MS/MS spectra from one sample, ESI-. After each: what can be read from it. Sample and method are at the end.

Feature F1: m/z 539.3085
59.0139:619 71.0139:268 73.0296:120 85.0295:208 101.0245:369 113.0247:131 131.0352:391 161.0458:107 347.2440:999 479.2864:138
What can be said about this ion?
Fragments with one fitting formula: 131.0352 C5H7O4-, 101.0245 C4H5O3-, 59.0139 C2H3O2-. Candidate ion formulas, none certain: C26H43N4O8- (score 0.12, explains 89%). Energy setting: 27.5.

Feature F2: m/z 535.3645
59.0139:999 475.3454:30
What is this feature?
Tentative composition C31H51O7-. (p = 0.81). Energy setting: 27.5.

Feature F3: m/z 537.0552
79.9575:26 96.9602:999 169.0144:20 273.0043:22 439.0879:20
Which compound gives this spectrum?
Reads as inorganic or metal-containing ion. (p = 0.65). Energy setting: 27.5.

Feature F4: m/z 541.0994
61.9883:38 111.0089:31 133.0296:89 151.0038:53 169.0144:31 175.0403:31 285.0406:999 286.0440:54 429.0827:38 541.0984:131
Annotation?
Peaks explained: 285.0406 C15H9O6-, 133.0296 C8H5O2-. Tentative composition C26H21O13-. (p = 0.87). Energy setting: 27.5.

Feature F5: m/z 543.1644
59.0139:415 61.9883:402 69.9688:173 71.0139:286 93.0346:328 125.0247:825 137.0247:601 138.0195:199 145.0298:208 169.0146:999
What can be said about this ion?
Tentative composition C25H32ClO11-. (p = 0.73). Energy setting: 27.5.

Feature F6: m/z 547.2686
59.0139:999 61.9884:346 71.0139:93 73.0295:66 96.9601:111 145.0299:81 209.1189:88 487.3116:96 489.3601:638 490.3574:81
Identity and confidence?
Fragments with one fitting formula: 73.0295 C3H5O2-, 71.0139 C3H3O2-, 59.0139 C2H3O2-. Energy setting: 27.5.

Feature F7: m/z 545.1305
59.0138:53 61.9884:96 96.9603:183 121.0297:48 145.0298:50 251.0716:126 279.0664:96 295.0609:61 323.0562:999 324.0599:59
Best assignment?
Assigned ions: 323.0562 C18H11O6-, 295.0609 C17H11O5-, 279.0664 C17H11O4-, 251.0716 C16H11O3-, 145.0298 C9H5O2-, 59.0138 C2H3O2-. Tentative composition C26H25O13-. (p = 0.84). Energy setting: 27.5.

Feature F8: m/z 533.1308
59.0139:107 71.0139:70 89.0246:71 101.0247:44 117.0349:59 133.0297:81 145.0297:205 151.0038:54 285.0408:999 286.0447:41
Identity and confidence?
Ion C25H25O13-, likely [M-H]- of C25H26O13; structure open. (p = 0.82). Energy setting: 27.5.

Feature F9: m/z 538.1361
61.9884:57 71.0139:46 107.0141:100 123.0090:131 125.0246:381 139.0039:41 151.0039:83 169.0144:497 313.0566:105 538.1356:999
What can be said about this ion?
Candidate ion formulas, none certain: C27H24NO11- (score 0.88, explains 100%). Under C27H24NO11-: main product ions: 313.0566 C13H13O9-, 169.0144 C7H5O5-, 125.0246 C6H5O3-, 71.0139 C3H3O2-. Energy setting: 27.5.

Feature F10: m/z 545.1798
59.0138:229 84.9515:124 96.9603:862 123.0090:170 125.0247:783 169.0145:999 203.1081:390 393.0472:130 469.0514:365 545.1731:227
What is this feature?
Fragments with one fitting formula: 125.0247 C6H5O3-, 59.0138 C2H3O2-. Energy setting: 27.5.

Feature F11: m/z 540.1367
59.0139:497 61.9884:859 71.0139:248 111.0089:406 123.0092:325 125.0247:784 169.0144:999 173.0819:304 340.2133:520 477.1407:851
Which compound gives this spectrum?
Fragments with one fitting formula: 125.0247 C6H5O3-, 111.0089 C5H3O3-, 59.0139 C2H3O2-. Candidate ion formulas, none certain: C23H26NO14- (score 0.82, explains 90%); C24H30NO9S2- (score 0.08, explains 97%). Energy setting: 27.5.

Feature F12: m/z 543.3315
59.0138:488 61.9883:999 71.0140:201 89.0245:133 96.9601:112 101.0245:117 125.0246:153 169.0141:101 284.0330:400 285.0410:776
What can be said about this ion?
Fragments with one fitting formula: 125.0246 C6H5O3-, 71.0140 C3H3O2-, 59.0138 C2H3O2-. Energy setting: 27.5.

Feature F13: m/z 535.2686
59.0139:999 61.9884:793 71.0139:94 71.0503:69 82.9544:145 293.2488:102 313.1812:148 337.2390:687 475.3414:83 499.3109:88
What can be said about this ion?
Fragments with one fitting formula: 71.0503 C4H7O-, 71.0139 C3H3O2-, 59.0139 C2H3O2-. Energy setting: 27.5.

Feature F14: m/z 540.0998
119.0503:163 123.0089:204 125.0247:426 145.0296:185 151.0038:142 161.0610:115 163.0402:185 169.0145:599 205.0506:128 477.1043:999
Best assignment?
Fragments with one fitting formula: 125.0247 C6H5O3-. Energy setting: 27.5.

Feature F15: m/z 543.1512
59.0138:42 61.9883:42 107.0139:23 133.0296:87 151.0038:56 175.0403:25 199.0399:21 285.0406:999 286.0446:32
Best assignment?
Ion C27H27O12-, likely [M-H]- of C27H28O12; structure open. (p = 0.86). Energy setting: 27.5.

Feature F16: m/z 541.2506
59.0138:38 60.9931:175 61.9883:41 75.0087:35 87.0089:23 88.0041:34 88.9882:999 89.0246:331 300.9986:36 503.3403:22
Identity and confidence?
Fragments with one fitting formula: 89.0246 C3H5O3-. Commonly read as 89.0246 (lactate), though other structures fit. Candidate ion formulas, none certain: C24H37N4O10- (score 0.08, explains 84%). Energy setting: 27.5.

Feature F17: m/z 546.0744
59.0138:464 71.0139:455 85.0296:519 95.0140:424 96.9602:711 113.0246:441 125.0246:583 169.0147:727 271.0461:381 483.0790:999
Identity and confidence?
Fragments with one fitting formula: 125.0246 C6H5O3-, 85.0296 C4H5O2-, 59.0138 C2H3O2-. Candidate ion formulas, none certain: C21H24NO12S2- (score 0.17, explains 100%). Energy setting: 27.5.

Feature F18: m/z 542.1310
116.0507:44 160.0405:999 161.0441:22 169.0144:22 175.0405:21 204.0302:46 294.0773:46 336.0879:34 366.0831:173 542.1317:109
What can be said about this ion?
Candidate ion formulas, none certain: C26H24NO12- (score 0.90, explains 95%). If right, neutral C26H25NO12, [M-H]-. Under C26H24NO12-: assigned ions: 366.0831 C16H16NO9-, 204.0302 C10H6NO4-, 160.0405 C9H6NO2-. Energy setting: 27.5.

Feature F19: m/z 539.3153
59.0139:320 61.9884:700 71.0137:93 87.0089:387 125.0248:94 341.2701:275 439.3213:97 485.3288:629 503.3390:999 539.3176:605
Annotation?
Mass differences fit HCl to 503.3390. Fragments with one fitting formula: 125.0248 C6H5O3-, 87.0089 C3H3O3-, 59.0139 C2H3O2-. Energy setting: 27.5.

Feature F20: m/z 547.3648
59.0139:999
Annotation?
Tentative composition C32H51O7-. (p = 0.72). Energy setting: 27.5.

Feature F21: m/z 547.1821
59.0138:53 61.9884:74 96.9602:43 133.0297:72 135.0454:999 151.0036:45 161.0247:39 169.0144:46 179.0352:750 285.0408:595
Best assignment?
Fragment formulas: 285.0408 C15H9O6-, 179.0352 C9H7O4-, 135.0454 C8H7O2-, 133.0297 C8H5O2-. Ion C27H31O12-, likely [M-H]- of C27H32O12; structure open. (p = 0.73). Energy setting: 27.5.

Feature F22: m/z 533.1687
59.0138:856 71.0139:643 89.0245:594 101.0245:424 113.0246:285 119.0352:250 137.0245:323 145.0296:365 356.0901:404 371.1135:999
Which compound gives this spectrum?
Fragments with one fitting formula: 89.0245 C3H5O3-, 71.0139 C3H3O2-, 59.0138 C2H3O2-. Commonly read as 89.0245 (lactate), though other structures fit. Energy setting: 27.5.

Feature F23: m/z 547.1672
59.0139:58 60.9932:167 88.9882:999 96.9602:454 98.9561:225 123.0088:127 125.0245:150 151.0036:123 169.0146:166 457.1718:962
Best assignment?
Tentative composition C23H31O15-. (p = 0.57). Energy setting: 27.5.

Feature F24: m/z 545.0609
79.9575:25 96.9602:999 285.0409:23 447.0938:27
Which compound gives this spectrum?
Reads as inorganic or metal-containing ion. (p = 0.80). Energy setting: 27.5.

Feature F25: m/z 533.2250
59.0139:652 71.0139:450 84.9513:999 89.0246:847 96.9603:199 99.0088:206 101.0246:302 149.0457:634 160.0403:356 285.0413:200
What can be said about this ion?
Assigned ions: 149.0457 C5H9O5-, 101.0246 C4H5O3-, 99.0088 C4H3O3-, 89.0246 C3H5O3-, 71.0139 C3H3O2-, 59.0139 C2H3O2-. The ion is C24H37O13-. (p = 1.00). Energy setting: 27.5.

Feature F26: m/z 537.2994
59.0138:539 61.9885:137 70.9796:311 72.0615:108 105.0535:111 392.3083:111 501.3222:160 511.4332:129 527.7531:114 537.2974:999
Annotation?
Mass differences fit HCl to 501.3222. Fragments with one fitting formula: 59.0138 C2H3O2-. Energy setting: 27.5.

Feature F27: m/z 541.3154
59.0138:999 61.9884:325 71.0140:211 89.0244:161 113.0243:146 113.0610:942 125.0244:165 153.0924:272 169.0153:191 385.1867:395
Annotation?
Fragments with one fitting formula: 153.0924 C9H13O2-, 113.0610 C6H9O2-, 59.0138 C2H3O2-. Energy setting: 27.5.

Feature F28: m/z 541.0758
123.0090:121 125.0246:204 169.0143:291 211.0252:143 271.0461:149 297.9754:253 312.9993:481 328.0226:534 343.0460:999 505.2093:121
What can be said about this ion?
Tentatively TMEG, COc1cc2c(=O)oc3c(OC)c(OC4OC(CO)C(O)C(O)C4O)cc4c(=O)oc(c1OC)c2c34 or a related isomer (C23H22O13, [M+Cl]-). (p = 0.51). Energy setting: 27.5.

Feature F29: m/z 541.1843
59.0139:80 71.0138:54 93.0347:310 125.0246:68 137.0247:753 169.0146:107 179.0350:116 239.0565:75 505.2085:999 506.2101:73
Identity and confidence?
Mass differences fit HCl to 505.2085. Tentative composition C26H34ClO10-. (p = 0.83). Energy setting: 27.5.

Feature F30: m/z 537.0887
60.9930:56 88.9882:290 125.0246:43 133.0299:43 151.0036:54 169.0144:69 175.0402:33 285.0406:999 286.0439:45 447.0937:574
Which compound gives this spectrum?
Tentative composition C23H21O15-. (p = 0.83). Energy setting: 27.5.

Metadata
Study organism: Punica granatum
Instrument: Q Exactive
Data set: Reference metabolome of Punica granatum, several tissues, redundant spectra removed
